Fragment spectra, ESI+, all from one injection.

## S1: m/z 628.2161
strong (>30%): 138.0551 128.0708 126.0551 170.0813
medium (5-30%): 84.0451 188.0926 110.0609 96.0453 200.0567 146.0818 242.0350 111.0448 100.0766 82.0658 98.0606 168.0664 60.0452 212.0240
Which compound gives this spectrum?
Fragments with one fitting formula: 146.0818 C6H12NO3+, 138.0551 C7H8NO2+, 128.0708 C6H10NO2+, 126.0551 C6H8NO2+, 111.0448 C6H7O2+, 110.0609 C6H8NO+, 96.0453 C5H6NO+, 84.0451 C4H6NO+. Commonly read as 84.0451 (glutamate or glutamine fragment), though other structures fit. Eluted at 5.1 min.

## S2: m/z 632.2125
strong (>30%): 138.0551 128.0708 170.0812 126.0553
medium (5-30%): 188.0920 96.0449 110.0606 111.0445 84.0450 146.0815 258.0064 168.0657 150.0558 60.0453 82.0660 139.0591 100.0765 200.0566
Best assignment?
Formula candidates: C34H34NO11+ 0.50. Assuming C34H34NO11+: peaks explained: 170.0812 C8H12NO3+, 138.0551 C7H8NO2+, 128.0708 C6H10NO2+, 126.0553 C6H8NO2+. Eluted at 5.1 min.

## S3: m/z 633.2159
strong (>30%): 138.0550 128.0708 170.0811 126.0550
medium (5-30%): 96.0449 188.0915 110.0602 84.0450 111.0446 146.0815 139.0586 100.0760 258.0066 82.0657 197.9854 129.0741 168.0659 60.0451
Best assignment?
Fragments with one fitting formula: 146.0815 C6H12NO3+, 138.0550 C7H8NO2+, 128.0708 C6H10NO2+, 126.0550 C6H8NO2+, 111.0446 C6H7O2+, 110.0602 C6H8NO+, 96.0449 C5H6NO+, 84.0450 C4H6NO+. Commonly read as 84.0450 (glutamate or glutamine fragment), though other structures fit. Eluted at 5.1 min.

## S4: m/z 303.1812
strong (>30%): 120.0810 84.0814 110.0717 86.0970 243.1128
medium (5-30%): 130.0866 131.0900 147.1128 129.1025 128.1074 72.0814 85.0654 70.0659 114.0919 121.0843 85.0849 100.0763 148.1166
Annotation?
Tentative composition C16H23N4O2+. A better scan would help confirm this. Eluted at 5.1 min.

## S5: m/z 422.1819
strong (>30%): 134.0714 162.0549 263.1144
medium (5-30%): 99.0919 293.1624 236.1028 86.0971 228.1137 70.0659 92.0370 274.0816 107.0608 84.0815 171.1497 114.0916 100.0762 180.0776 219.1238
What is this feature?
C22H24N5O4+; most likely C22H23N5O4 as [M+H]+. No structure assigned. Eluted at 5.2 min.

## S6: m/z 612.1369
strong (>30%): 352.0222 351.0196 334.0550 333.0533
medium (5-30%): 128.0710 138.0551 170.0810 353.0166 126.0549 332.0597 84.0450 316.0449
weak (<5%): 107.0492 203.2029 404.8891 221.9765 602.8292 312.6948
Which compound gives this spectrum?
Fragments with one fitting formula: 138.0551 C7H8NO2+, 128.0710 C6H10NO2+, 84.0450 C4H6NO+. Eluted at 5.2 min.

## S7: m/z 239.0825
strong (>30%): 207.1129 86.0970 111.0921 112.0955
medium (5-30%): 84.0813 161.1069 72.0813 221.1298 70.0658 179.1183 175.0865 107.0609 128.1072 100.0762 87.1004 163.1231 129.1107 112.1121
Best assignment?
Fragments with one fitting formula: 107.0609 C6H7N2+, 100.0762 C5H10NO+, 86.0970 C5H12N+, 84.0813 C5H10N+, 72.0813 C4H10N+, 70.0658 C4H8N+. Commonly read as 86.0970 (leucine or isoleucine immonium), 84.0813 (lysine or pipecolate immonium), though other structures fit. Eluted at 5.3 min.

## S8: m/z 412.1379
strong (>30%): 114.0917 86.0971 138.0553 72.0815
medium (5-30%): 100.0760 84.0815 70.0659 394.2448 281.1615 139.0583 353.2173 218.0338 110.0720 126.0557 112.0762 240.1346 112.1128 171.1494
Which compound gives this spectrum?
Fragments with one fitting formula: 138.0553 C7H8NO2+, 126.0557 C6H8NO2+, 114.0917 C6H12NO+, 100.0760 C5H10NO+, 86.0971 C5H12N+, 84.0815 C5H10N+, 72.0815 C4H10N+, 70.0659 C4H8N+. Commonly read as 86.0971 (leucine or isoleucine immonium), 84.0815 (lysine or pipecolate immonium), 70.0659 (proline immonium), though other structures fit. Eluted at 5.3 min.

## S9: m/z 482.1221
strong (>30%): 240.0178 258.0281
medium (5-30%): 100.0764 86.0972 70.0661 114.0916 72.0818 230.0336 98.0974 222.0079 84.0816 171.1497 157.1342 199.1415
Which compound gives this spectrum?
Fragments with one fitting formula: 171.1497 C9H19N2O+, 157.1342 C8H17N2O+, 114.0916 C6H12NO+, 100.0764 C5H10NO+, 86.0972 C5H12N+, 84.0816 C5H10N+. Commonly read as 86.0972 (leucine or isoleucine immonium), though other structures fit. Formula candidates: C20H24N3O9S+ 0.11. Eluted at 5.3 min.

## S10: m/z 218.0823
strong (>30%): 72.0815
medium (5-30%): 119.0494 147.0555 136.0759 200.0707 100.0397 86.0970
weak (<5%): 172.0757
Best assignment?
Fragments with one fitting formula: 136.0759 C8H10NO+, 100.0397 C4H6NO2+. Eluted at 5.4 min.

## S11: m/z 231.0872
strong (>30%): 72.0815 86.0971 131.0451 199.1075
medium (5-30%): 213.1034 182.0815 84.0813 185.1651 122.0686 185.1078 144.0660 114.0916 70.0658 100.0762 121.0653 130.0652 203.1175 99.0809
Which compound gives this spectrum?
Fragments with one fitting formula: 130.0652 C9H8N+, 121.0653 C8H9O+, 100.0762 C5H10NO+, 99.0809 C6H11O+, 84.0813 C5H10N+, 72.0815 C4H10N+, 70.0658 C4H8N+. Commonly read as 84.0813 (lysine or pipecolate immonium), 70.0658 (proline immonium), though other structures fit. Eluted at 5.4 min.

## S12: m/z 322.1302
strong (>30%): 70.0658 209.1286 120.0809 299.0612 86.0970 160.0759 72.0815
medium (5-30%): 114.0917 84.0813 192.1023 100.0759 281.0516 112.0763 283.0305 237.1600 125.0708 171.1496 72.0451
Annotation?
Fragments with one fitting formula: 120.0809 C8H10N+, 114.0917 C6H12NO+, 112.0763 C6H10NO+, 100.0759 C5H10NO+, 86.0970 C5H12N+, 84.0813 C5H10N+, 72.0815 C4H10N+, 70.0658 C4H8N+. Commonly read as 120.0809 (phenylalanine immonium), 86.0970 (leucine or isoleucine immonium), 84.0813 (lysine or pipecolate immonium), though other structures fit. Eluted at 5.4 min.

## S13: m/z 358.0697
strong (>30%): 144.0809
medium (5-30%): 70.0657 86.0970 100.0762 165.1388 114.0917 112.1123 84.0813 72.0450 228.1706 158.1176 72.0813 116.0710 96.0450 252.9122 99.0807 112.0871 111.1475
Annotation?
Fragments with one fitting formula: 144.0809 C10H10N+, 114.0917 C6H12NO+, 112.1123 C7H14N+, 100.0762 C5H10NO+, 86.0970 C5H12N+, 84.0813 C5H10N+, 72.0450 C3H6NO+, 70.0657 C4H8N+. Commonly read as 86.0970 (leucine or isoleucine immonium), 70.0657 (proline immonium), though other structures fit. Formula candidates: C13H16N3O7S+ 0.22. Eluted at 5.4 min.

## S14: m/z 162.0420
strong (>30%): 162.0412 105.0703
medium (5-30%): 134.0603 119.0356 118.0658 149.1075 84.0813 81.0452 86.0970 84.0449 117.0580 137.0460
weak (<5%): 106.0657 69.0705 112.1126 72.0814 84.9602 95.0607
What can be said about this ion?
Neutral losses: HNCO to 119.0356. Fragments with one fitting formula: 119.0356 C5H3N4+, 95.0607 C5H7N2+, 84.0449 C4H6NO+, 81.0452 C4H5N2+. Eluted at 5.5 min.

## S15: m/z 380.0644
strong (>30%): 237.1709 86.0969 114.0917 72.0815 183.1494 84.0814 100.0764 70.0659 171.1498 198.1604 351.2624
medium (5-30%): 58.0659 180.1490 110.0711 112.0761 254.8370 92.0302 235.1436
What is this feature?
Fragments with one fitting formula: 171.1498 C9H19N2O+, 114.0917 C6H12NO+, 100.0764 C5H10NO+, 86.0969 C5H12N+, 84.0814 C5H10N+, 72.0815 C4H10N+, 70.0659 C4H8N+, 58.0659 C3H8N+. Commonly read as 86.0969 (leucine or isoleucine immonium), 84.0814 (lysine or pipecolate immonium), 70.0659 (proline immonium), though other structures fit. Eluted at 5.5 min.

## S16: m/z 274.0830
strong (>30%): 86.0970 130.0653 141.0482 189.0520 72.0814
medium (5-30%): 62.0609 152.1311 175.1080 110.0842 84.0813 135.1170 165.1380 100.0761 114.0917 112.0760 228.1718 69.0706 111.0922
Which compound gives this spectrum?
Fragments with one fitting formula: 135.1170 C10H15+, 130.0653 C9H8N+, 114.0917 C6H12NO+, 112.0760 C6H10NO+, 100.0761 C5H10NO+, 86.0970 C5H12N+, 84.0813 C5H10N+, 72.0814 C4H10N+. Commonly read as 130.0653 (indole methylene), 86.0970 (leucine or isoleucine immonium), 84.0813 (lysine or pipecolate immonium), though other structures fit. Eluted at 5.6 min.

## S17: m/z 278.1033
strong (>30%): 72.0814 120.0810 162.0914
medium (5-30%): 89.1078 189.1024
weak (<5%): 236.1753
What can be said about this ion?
Fragments with one fitting formula: 120.0810 C8H10N+, 72.0814 C4H10N+. Commonly read as 120.0810 (phenylalanine immonium), though other structures fit. Formula candidates: C15H12N5O+ 0.56; C14H16NO5+ 0.30. Top candidate: [M+H]+ of C15H11N5O. Eluted at 5.6 min.

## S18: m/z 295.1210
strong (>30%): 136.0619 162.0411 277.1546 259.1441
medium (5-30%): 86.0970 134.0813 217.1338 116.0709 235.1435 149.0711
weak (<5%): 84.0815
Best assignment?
Neutral losses: HCl to 259.1441. Fragments with one fitting formula: 116.0709 C5H10NO2+, 86.0970 C5H12N+. Commonly read as 86.0970 (leucine or isoleucine immonium), though other structures fit. Eluted at 5.6 min.

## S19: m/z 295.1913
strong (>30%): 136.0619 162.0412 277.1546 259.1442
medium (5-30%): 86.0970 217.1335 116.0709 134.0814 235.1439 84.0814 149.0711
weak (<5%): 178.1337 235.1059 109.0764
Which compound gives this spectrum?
Fragments with one fitting formula: 116.0709 C5H10NO2+, 86.0970 C5H12N+, 84.0814 C5H10N+. Commonly read as 86.0970 (leucine or isoleucine immonium), though other structures fit. Eluted at 5.6 min.

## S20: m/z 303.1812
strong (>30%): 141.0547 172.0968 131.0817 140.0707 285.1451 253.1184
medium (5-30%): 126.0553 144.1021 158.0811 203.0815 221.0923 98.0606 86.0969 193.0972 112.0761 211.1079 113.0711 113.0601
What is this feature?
Fragments with one fitting formula: 144.1021 C7H14NO2+, 141.0547 C7H9O3+, 140.0707 C7H10NO2+, 131.0817 C5H11N2O2+, 126.0553 C6H8NO2+, 112.0761 C6H10NO+, 98.0606 C5H8NO+, 86.0969 C5H12N+. Commonly read as 86.0969 (leucine or isoleucine immonium), though other structures fit. Eluted at 5.6 min.

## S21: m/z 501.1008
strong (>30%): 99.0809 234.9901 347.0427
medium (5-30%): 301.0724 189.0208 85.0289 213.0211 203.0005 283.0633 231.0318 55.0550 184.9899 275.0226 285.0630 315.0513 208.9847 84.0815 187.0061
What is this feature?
Fragments with one fitting formula: 99.0809 C6H11O+, 85.0289 C4H5O2+, 84.0815 C5H10N+, 55.0550 C4H7+. Formula candidates: C18H22N4O11P+ 0.10. Eluted at 5.7 min.

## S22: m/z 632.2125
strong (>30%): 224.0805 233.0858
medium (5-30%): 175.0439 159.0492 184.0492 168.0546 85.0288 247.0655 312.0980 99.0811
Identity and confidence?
Fragments with one fitting formula: 99.0811 C6H11O+, 85.0288 C4H5O2+. Eluted at 5.7 min.

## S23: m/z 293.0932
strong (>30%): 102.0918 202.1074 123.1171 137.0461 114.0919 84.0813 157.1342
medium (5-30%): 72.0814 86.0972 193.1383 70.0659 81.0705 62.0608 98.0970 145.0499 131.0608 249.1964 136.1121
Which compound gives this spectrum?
Fragments with one fitting formula: 157.1342 C8H17N2O+, 137.0461 C5H5N4O+, 123.1171 C9H15+, 114.0919 C6H12NO+, 102.0918 C5H12NO+, 86.0972 C5H12N+, 84.0813 C5H10N+, 72.0814 C4H10N+. Commonly read as 86.0972 (leucine or isoleucine immonium), 84.0813 (lysine or pipecolate immonium), though other structures fit. Eluted at 5.8 min.

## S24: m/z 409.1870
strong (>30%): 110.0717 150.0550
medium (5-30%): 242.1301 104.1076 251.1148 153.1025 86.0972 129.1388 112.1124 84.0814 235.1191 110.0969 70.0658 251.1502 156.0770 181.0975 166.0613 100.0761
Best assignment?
Tentative composition C22H25N4O4+. The call may need more than this one scan. Eluted at 5.9 min.

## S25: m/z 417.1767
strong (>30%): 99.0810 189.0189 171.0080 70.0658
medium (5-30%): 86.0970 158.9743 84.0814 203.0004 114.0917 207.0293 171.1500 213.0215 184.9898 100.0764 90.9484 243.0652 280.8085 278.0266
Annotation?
Fragments with one fitting formula: 171.1500 C9H19N2O+, 114.0917 C6H12NO+, 100.0764 C5H10NO+, 99.0810 C6H11O+, 86.0970 C5H12N+, 84.0814 C5H10N+, 70.0658 C4H8N+. Commonly read as 86.0970 (leucine or isoleucine immonium), 84.0814 (lysine or pipecolate immonium), 70.0658 (proline immonium), though other structures fit. Eluted at 5.9 min.

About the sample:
Source: Caenorhabditis elegans
Mass spectrometer: Q Exactive HF
Method: MS2 acquisition: prm
Genotype: wild type (N2)
Material: spent medium (exo-metabolome)
Title: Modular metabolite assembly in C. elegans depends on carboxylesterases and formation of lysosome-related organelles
